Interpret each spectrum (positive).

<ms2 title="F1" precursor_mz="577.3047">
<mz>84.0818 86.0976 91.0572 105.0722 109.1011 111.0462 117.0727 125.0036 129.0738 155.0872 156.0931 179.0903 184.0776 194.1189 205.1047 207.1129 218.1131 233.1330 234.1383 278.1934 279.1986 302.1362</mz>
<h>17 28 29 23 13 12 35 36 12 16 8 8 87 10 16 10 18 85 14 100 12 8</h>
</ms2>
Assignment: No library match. Formula: undetermined. Small ions: 86.0976 C5H12N+, 84.0818 C5H10N+. Commonly read as 86.0976 (leucine or isoleucine immonium), 84.0818 (lysine or pipecolate immonium), though other structures fit. Elutes at 2.7 min.

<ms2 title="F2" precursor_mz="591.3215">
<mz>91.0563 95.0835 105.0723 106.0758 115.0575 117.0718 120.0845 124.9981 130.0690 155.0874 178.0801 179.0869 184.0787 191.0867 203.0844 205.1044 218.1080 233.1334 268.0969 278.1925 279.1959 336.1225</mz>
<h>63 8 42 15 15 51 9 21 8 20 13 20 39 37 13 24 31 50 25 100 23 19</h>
<ion>"" "" "" "" "" "C9H9+" "" "" "" "C12H11+" "" "C14H11+" "" "C15H11+" "C16H11+" "" "" "C18H17+" "C16H14NO3+" "C20H24N+" "" "C20H18NO4+"</ion>
</ms2>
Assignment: Tentative composition C38H43N2O4+. Elutes at 2.9 min.

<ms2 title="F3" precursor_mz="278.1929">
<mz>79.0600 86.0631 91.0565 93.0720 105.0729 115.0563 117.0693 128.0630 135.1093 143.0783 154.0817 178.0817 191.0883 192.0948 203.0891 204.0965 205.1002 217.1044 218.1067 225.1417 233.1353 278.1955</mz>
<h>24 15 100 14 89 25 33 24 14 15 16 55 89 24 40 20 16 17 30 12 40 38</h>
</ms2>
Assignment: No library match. Ranked ion formulas (unconfirmed): C17H28NS+ 0.30. Mass differences fit C2H7N to 233.1353. Elutes at 7.6 min.

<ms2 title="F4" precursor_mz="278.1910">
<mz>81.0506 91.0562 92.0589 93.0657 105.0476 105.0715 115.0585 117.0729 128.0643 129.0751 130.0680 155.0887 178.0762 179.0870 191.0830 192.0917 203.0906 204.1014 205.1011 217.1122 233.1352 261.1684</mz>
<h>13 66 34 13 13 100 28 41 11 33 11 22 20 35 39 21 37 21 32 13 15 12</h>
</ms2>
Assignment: Ion formula C20H24N+; adduct and structure open. Some main peaks are unassigned, so the spectrum may be mixed. Elutes at 8.1 min.

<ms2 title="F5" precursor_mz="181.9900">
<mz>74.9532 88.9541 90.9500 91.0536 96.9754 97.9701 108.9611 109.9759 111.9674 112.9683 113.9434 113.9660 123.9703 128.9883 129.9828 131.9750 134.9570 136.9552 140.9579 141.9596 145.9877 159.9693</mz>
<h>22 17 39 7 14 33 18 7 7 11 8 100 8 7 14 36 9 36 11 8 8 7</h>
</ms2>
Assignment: Likely inorganic or metal-containing ion. Elutes at 9.7 min.

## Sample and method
MS platform: maXis
Sample metadata: run type: blank
Data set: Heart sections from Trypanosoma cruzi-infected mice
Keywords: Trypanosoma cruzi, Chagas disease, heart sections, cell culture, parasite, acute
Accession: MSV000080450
